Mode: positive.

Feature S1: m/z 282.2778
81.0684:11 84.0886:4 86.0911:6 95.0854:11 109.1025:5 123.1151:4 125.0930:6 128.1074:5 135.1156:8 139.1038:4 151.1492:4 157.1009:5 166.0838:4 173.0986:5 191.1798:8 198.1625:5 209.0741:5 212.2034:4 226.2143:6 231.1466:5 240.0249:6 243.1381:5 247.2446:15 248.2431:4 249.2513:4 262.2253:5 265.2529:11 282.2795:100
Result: The ion is C18H36NO+. A better scan would help confirm this. Observed at 6.4 min.

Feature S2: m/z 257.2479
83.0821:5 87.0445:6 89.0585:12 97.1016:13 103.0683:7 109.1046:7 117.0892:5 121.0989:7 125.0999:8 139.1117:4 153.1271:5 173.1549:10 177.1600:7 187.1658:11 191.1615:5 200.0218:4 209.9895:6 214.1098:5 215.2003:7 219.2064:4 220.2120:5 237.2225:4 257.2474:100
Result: Likely formula C16H32O2 ([M+H]+, ion C16H33O2+). Observed at 6.8 min.

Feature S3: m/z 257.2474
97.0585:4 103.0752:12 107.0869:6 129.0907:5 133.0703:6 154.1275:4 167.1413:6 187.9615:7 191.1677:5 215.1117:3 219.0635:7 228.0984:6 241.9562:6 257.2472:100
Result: Ion formula probably C16H33O2+. Observed at 6.8 min.

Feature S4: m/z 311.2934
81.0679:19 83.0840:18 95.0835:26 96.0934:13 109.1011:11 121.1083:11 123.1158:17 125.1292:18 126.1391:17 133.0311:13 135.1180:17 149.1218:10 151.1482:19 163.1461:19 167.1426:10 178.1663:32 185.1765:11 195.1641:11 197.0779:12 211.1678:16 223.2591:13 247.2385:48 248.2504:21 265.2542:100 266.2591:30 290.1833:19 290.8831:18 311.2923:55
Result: Probably FA 18:1 ethyl ester, C20H38O2, as [M+H]+. Observed at 6.9 min.

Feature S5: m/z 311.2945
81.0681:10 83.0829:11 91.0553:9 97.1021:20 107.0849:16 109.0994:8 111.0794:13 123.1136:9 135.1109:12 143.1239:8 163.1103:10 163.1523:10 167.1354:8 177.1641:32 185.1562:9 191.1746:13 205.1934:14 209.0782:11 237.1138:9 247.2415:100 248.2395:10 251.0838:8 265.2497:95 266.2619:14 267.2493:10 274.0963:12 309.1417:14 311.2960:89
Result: Likely formula C20H38O2 ([M+H]+, ion C20H39O2+). Observed at 6.9 min.

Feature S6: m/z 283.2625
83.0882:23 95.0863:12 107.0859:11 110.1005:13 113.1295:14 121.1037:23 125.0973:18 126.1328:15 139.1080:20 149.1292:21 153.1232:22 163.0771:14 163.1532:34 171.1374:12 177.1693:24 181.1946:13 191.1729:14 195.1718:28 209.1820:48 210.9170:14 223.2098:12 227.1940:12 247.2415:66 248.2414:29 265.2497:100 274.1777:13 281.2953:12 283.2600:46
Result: The ion is C18H35O2+. Much of the strong signal is not assigned to this ion. Observed at 7.0 min.

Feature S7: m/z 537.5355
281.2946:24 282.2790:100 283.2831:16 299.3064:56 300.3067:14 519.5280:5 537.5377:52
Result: Tentatively N-[2-(hexadecanoylamino)ethyl]hexadecanamide, CCCCCCCCCCCCCCCC(=O)NCCNC(=O)CCCCCCCCCCCCCCC or a related isomer (C34H68N2O2, [M+H]+). A better scan would help confirm this. Estimated probability 0.63. Observed at 7.5 min.
Ranked candidates for C34H68N2O2 [M+H]+: N-[2-(hexadecanoylamino)ethyl]hexadecanamide, CCCCCCCCCCCCCCCC(=O)NCCNC(=O)CCCCCCCCCCCCCCC (0.63); none of these (0.37)
Annotated peaks: m/z 281.2946 C18H37N2+; m/z 282.2790 C18H36NO+; m/z 299.3064 C18H39N2O+; m/z 537.5377 precursor

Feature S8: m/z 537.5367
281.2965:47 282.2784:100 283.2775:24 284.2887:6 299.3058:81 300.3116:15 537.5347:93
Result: Tentatively N-[2-(hexadecanoylamino)ethyl]hexadecanamide, CCCCCCCCCCCCCCCC(=O)NCCNC(=O)CCCCCCCCCCCCCCC or a related isomer (C34H68N2O2, [M+H]+). Likely class: Fatty Acyls. Estimated probability 0.66. Observed at 7.5 min.
Ranked candidates for C34H68N2O2 [M+H]+: N-[2-(hexadecanoylamino)ethyl]hexadecanamide, CCCCCCCCCCCCCCCC(=O)NCCNC(=O)CCCCCCCCCCCCCCC (0.66); none of these (0.34)
Annotated peaks: m/z 281.2965 C18H37N2+; m/z 282.2784 C18H36NO+; m/z 299.3058 C18H39N2O+; m/z 537.5347 precursor

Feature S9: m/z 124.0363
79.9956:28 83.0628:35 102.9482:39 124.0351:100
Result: Ion formula probably C4H7NNaO2+. A better scan would help confirm this. Observed at 7.5 min.

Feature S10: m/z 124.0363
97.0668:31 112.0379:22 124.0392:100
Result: Ion formula probably C4H7NNaO2+. A better scan would help confirm this. Observed at 7.6 min.

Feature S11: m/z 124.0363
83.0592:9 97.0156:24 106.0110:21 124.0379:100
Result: Ion formula probably C4H7NNaO2+. A better scan would help confirm this. Observed at 7.7 min.

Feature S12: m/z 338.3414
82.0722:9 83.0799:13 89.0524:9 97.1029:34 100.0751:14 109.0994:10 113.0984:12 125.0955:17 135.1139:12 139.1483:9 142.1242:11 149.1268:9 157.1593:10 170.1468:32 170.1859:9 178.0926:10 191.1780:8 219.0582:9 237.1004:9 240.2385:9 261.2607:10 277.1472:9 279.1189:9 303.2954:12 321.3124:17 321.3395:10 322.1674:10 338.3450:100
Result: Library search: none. No confident formula. By mass alone: 157.1593 C10H21O+, 139.1483 C10H19+. Observed at 7.8 min.

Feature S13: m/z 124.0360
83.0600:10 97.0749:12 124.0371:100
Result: Ion formula probably C4H7NNaO2+. A better scan would help confirm this. Observed at 7.9 min.

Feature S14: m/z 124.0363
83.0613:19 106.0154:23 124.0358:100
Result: Ion formula probably C4H7NNaO2+. A better scan would help confirm this. Observed at 7.9 min.

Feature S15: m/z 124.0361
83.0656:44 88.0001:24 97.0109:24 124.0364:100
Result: Ion formula probably C4H7NNaO2+. A better scan would help confirm this. Observed at 7.9 min.

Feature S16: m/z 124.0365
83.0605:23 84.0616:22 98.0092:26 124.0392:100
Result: Ion formula probably C4H7NNaO2+. A better scan would help confirm this. Observed at 7.9 min.

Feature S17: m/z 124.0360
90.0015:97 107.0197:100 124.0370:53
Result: Ion formula probably C4H7NNaO2+. A better scan would help confirm this. Observed at 8.0 min.

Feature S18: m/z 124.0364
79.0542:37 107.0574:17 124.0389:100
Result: Ion formula probably C4H7NNaO2+. A better scan would help confirm this. Observed at 8.0 min.

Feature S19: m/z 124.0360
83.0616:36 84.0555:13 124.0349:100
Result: Ion formula probably C4H7NNaO2+. A better scan would help confirm this. Observed at 8.0 min.
